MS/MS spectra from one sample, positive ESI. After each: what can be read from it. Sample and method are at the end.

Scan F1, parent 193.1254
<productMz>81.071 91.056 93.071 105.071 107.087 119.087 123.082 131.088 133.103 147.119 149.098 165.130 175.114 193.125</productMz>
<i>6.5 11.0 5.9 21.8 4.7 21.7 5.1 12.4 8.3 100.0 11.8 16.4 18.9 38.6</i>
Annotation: Mass differences fit H2O to 175.114, CO to 165.130, CH2O2 to 147.119. Ion formula probably C9H21O2S+. The call may need more than this one scan. Confidence 0.80. Retention time: 539 s.

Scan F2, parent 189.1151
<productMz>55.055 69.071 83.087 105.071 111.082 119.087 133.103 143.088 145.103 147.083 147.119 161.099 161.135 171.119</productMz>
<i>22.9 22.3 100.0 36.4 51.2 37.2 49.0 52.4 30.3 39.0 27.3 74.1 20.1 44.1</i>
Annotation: Formula: undetermined. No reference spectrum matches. Retention time: 539 s.

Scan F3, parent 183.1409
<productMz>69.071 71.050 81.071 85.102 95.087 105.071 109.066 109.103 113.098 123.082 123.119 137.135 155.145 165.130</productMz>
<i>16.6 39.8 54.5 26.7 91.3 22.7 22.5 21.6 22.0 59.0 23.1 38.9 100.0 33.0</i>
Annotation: Mass differences fit H2O to 165.130, CO to 155.145, CH2O2 to 137.135. Formula: undetermined. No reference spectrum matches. Retention time: 540 s.

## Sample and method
Source given for the study: environmental samples
Study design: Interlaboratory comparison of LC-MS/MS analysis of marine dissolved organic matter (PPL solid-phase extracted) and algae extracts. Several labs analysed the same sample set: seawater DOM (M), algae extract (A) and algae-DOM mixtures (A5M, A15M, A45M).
Run details: method: laboratory 16; extract: PPL solid-phase extraction; material: marine dissolved organic matter, PPL extract
Data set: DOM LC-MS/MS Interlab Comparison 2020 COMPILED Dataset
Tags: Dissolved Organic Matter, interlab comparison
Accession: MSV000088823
